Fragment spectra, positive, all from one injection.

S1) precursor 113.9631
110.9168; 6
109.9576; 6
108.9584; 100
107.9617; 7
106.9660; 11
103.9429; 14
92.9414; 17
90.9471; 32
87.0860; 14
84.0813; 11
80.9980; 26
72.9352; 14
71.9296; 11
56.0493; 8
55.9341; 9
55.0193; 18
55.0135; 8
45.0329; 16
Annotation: Likely inorganic or metal-containing ion. Observed at 156 s.

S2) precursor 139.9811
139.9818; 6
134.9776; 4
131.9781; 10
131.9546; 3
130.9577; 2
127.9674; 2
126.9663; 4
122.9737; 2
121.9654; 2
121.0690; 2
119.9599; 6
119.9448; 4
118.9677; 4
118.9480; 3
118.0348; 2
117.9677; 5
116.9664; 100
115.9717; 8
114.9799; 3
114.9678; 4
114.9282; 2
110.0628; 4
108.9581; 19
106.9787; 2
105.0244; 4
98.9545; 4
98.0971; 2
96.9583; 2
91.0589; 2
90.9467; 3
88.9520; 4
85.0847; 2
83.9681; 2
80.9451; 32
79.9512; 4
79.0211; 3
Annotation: Likely inorganic or metal-containing ion. Observed at 156 s.

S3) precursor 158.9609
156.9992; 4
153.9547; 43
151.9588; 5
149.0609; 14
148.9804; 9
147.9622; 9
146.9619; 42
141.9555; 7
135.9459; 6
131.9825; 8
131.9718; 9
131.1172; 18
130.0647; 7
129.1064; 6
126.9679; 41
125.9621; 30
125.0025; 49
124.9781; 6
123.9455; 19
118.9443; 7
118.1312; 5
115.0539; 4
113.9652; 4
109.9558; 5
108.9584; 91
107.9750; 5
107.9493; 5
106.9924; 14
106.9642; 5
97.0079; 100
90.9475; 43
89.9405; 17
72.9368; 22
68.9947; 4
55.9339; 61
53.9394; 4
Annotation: Likely inorganic or metal-containing ion. Observed at 160 s.

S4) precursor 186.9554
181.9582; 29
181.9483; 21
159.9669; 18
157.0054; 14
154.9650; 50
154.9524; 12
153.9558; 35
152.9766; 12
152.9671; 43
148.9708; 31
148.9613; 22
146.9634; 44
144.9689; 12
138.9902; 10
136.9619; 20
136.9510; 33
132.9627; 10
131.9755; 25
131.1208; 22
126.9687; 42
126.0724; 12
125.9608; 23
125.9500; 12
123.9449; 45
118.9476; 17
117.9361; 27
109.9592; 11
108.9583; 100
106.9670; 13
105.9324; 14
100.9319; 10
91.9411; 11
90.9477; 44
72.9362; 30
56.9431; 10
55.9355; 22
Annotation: Likely inorganic or metal-containing ion. Observed at 163 s.

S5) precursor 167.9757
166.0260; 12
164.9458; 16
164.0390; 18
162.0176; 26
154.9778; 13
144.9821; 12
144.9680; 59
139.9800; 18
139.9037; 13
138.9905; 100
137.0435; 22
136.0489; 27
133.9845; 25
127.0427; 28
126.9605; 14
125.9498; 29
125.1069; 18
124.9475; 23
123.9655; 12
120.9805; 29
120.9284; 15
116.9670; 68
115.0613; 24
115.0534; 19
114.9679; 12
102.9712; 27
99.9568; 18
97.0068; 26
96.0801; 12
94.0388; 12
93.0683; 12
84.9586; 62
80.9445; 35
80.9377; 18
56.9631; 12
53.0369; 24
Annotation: Likely inorganic or metal-containing ion. Observed at 166 s.

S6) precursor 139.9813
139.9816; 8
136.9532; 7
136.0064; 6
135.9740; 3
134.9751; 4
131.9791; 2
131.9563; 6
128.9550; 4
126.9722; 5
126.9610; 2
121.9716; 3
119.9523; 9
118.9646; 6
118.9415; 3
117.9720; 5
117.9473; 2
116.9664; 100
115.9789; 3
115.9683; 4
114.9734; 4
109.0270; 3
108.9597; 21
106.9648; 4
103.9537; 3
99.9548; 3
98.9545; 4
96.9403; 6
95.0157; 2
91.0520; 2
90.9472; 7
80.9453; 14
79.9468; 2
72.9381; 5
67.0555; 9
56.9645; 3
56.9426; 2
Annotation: Likely inorganic or metal-containing ion. Observed at 181 s.

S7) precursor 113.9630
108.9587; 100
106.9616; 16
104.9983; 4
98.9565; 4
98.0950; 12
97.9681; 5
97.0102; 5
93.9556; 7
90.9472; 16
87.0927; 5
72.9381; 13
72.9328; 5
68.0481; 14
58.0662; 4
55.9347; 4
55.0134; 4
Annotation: Likely inorganic or metal-containing ion. Observed at 181 s.

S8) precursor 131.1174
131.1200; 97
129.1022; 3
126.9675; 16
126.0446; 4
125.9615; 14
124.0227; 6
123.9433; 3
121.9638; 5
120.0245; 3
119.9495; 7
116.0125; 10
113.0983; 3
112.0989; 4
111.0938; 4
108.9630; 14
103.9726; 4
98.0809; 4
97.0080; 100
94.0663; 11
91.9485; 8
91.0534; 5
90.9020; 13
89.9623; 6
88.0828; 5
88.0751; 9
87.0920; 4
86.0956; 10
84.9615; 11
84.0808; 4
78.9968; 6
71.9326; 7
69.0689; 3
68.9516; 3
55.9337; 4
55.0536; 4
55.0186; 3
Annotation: By mass alone: 88.0751 C4H10NO+, 86.0956 C5H12N+. No confident formula. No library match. Observed at 187 s.

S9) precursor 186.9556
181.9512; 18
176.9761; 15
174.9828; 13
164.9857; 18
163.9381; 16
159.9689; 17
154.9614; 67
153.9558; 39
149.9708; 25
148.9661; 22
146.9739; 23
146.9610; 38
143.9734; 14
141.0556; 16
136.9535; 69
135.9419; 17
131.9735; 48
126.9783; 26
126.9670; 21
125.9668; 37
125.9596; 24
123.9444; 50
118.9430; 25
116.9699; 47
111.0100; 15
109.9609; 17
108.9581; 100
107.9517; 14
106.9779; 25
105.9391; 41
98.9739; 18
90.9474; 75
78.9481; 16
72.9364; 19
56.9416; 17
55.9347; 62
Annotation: Likely inorganic or metal-containing ion. Observed at 187 s.

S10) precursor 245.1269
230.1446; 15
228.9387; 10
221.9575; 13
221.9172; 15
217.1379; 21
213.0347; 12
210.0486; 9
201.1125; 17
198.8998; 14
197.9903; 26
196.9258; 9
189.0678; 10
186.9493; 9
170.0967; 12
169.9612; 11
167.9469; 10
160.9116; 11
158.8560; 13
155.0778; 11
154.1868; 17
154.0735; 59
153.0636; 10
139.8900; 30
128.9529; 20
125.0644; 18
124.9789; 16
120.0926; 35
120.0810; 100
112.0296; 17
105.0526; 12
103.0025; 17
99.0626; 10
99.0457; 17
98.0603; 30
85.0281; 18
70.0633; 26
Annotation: By mass alone: 170.0967 C12H12N+, 120.0810 C8H10N+, 98.0603 C5H8NO+, 85.0281 C4H5O2+. Formula candidates: C14H17N2O2+ (score 0.18, explains 34%). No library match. Observed at 188 s.

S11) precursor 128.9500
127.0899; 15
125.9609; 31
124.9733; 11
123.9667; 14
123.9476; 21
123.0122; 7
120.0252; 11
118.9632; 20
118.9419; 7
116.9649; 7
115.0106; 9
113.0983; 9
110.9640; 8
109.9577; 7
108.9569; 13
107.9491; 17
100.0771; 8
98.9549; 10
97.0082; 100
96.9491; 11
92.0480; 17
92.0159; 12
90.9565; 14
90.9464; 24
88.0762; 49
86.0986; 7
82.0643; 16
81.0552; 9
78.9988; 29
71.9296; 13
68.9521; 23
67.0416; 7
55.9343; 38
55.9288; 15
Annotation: Best ion formula, uncertain: C2H3Cl2O2+. Much of the strong signal is not assigned to this ion. Observed at 190 s.

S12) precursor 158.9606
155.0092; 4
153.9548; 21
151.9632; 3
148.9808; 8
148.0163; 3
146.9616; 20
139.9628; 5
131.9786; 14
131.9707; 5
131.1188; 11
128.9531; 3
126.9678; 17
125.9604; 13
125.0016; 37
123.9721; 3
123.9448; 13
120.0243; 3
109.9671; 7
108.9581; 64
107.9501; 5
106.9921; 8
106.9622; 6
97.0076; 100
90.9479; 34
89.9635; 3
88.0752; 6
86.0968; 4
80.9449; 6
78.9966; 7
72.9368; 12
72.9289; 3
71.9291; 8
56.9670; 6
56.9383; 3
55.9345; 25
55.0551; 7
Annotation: Likely inorganic or metal-containing ion. Observed at 195 s.

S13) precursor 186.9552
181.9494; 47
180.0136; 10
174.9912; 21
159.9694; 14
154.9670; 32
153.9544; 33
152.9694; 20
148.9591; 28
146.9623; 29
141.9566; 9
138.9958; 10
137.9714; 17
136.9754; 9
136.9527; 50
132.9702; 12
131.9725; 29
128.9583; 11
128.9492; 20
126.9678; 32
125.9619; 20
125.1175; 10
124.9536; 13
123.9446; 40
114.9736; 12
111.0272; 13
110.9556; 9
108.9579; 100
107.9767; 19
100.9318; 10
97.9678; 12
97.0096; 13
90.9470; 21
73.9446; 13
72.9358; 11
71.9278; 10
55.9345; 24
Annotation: Likely inorganic or metal-containing ion. Observed at 209 s.

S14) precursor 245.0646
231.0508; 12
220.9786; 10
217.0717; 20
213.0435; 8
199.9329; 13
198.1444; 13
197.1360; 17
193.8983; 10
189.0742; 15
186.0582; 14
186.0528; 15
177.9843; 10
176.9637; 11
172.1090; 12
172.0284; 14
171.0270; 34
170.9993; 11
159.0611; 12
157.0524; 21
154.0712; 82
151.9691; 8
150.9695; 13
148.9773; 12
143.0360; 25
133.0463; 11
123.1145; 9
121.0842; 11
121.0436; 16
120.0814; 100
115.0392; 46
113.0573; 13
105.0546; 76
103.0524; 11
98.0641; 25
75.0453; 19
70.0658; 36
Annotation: By mass alone: 115.0392 C5H7O3+, 105.0546 C4H9O3+, 70.0658 C4H8N+. No confident formula. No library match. Observed at 210 s.

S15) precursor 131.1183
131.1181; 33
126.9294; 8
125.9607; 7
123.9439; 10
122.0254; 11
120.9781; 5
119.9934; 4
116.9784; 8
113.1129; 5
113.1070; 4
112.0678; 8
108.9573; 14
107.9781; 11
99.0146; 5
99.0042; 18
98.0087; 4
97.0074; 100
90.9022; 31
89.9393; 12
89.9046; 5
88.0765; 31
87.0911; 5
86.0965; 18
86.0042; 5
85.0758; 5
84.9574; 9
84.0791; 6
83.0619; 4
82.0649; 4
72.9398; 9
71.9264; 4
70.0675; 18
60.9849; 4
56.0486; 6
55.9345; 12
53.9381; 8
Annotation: Best ion formula, uncertain: C6H15N2O+. A better scan would help confirm this. Much of the strong signal is not assigned to this ion. Observed at 210 s.

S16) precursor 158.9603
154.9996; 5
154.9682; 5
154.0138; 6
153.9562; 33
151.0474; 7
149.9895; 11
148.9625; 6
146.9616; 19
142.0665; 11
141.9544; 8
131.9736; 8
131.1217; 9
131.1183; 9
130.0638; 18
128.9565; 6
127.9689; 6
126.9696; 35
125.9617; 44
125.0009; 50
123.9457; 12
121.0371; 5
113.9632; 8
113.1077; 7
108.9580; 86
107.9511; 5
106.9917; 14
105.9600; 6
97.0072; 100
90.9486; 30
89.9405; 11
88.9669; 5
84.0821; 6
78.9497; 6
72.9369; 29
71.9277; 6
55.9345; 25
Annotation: Likely inorganic or metal-containing ion. Observed at 221 s.

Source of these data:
Organism or sample type: Dictyotales
Mass spectrometer: UHPLC-ESI-MS qTof
Preparation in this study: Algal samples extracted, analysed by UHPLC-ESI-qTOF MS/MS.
Dataset: Dictyotales metabolomes and phylogeny project
MassIVE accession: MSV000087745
